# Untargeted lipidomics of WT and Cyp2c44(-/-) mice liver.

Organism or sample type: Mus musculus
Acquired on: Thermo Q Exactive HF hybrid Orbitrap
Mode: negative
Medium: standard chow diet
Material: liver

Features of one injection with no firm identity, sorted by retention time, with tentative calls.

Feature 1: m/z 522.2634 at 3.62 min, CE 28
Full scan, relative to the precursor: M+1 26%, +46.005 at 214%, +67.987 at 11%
59.0142 10 C2H3O2- / 61.9882 58 / 78.9588 24 O3P- / 112.9857 13 / 140.0125 17 C2H7NO4P- / 196.0380 29 C5H11NO5P- /
212.9477 46 / 281.2278 35 C21H29- / 300.9679 26 / 325.2168 18 C22H29O2- / 522.2623 100 C27H41NO7P- precursor
Best ion formula, uncertain: C27H41NO7P-. Class: Glycerophospholipids.

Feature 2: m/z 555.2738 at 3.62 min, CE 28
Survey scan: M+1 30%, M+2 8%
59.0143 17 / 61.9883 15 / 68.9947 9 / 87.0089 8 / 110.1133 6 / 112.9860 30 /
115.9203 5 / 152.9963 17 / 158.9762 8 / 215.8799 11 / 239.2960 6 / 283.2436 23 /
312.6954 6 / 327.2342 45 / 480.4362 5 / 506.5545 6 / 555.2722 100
Fragments with one fitting formula: 87.0089 C3H3O3-, 59.0143 C2H3O2-.

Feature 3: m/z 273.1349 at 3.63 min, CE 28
57.0348 16 C3H5O- / 59.0141 60 C2H3O2- / 73.0289 14 C3H5O2- / 74.1053 7 / 87.0087 36 C3H3O3- / 95.0501 8 C6H7O- /
97.0660 9 C6H9O- / 99.0455 15 C5H7O2- / 99.9263 9 / 113.0613 11 C6H9O2- / 114.9892 7 / 130.9840 17 /
158.9787 53 / 169.0870 23 C9H13O3- / 213.0772 82 C10H13O5- loss of C3H8O / 226.2413 8 / 273.1342 100 C13H21O6- precursor
Best ion formula, uncertain: C13H21O6-. The spectrum may be mixed.

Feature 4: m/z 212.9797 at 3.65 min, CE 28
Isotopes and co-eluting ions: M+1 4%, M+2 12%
57.0349 2 / 118.9245 12 / 125.0974 3 / 139.1131 3 / 151.1131 5 / 168.9897 100 C3F7- loss of CO2 /
169.0875 5 / 169.1233 7 / 177.9026 2
[M-H]- of C4HF7O2; probably PFBA, O=C(O)C(F)(F)C(F)(F)C(F)(F)F or a near isomer. Class: Alkyl halides.
Ranked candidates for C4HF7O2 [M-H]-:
PFBA, O=C(O)C(F)(F)C(F)(F)C(F)(F)F: 48%
other: 52%

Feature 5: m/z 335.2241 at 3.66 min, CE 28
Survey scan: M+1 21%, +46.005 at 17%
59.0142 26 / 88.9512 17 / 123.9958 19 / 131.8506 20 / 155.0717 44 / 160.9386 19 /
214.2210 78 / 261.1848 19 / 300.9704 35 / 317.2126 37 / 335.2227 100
Best ion formula, uncertain: C20H31O4-. This scan alone may not settle the call.

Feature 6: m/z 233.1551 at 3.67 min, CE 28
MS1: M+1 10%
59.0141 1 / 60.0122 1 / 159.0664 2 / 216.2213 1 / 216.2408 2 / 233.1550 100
The ion is C15H21O2-. This scan alone may not settle the call.

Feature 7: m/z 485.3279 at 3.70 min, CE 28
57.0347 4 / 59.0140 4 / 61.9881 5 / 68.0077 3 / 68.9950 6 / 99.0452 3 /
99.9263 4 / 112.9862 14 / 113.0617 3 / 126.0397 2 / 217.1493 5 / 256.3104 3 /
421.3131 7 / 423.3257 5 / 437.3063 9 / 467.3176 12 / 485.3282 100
The ion is C30H45O5-. The spectrum may be mixed.

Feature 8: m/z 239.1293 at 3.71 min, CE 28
57.0349 8 C3H5O- / 59.0142 7 C2H3O2- / 61.9881 9 / 68.9950 33 / 89.0494 5 / 111.0452 13 C6H7O2- /
112.9860 100 / 135.0820 13 C9H11O- / 151.1132 8 C10H15O- loss of C3H4O3 / 154.0636 18 C8H10O3-• / 167.1445 7 C11H19O- loss of C2O3 / 177.0928 7 C11H13O2- loss of C2H6O2 /
195.1025 11 C11H15O3- loss of C2H4O / 195.1394 80 C12H19O2- loss of CO2 / 239.1288 30 C13H19O4- precursor
Best ion formula, uncertain: C13H19O4-. The spectrum may be mixed.

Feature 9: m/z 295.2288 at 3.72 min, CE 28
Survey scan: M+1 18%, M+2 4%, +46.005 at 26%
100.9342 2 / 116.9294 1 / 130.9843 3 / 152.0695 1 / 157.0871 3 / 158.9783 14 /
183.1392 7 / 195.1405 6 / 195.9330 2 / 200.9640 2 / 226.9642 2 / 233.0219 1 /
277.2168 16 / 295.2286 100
The ion is C18H31O3-. This scan alone may not settle the call.

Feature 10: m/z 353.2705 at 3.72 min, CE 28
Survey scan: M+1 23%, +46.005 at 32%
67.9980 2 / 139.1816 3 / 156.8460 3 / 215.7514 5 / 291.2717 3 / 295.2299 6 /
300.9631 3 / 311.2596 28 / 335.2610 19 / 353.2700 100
Candidate ion formulas, none certain: C21H37O4-, score 0.91. If C21H37O4-: main product ions: 335.2610 C21H35O3-, 311.2596 C19H35O3-. Mass differences fit H2O to 335.2610, C2H2O to 311.2596.

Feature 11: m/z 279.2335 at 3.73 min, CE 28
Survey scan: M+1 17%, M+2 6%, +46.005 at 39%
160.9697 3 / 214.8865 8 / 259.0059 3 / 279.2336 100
Best ion formula, uncertain: C18H31O2-.

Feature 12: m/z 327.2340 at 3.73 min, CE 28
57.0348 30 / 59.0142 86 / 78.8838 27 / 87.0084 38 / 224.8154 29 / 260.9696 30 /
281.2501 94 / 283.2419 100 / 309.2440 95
Best ion formula, uncertain: C22H31O2-. This scan alone may not settle the call. The spectrum may be mixed.

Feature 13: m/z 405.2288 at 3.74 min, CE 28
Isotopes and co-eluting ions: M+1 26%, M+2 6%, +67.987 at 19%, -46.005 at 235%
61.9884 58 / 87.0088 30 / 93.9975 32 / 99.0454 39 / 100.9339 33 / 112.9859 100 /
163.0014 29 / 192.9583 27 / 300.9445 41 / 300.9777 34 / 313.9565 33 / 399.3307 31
Best ion formula, uncertain: C23H33O6-. Another ion of the same compound would help confirm this. Some main peaks are unassigned, so the spectrum may be mixed.

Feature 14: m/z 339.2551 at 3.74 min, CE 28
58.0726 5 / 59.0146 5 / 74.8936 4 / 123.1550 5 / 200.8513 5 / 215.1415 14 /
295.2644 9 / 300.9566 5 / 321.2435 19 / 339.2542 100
The ion is C20H35O4-. The spectrum may be mixed.

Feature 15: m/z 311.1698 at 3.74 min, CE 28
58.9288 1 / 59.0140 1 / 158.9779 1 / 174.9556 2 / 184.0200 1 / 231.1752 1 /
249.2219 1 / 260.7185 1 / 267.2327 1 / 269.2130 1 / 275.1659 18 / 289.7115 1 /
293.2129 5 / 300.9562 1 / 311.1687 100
Candidate ion formulas, none certain: C17H27O3S-, score 0.41. The spectrum may be mixed.
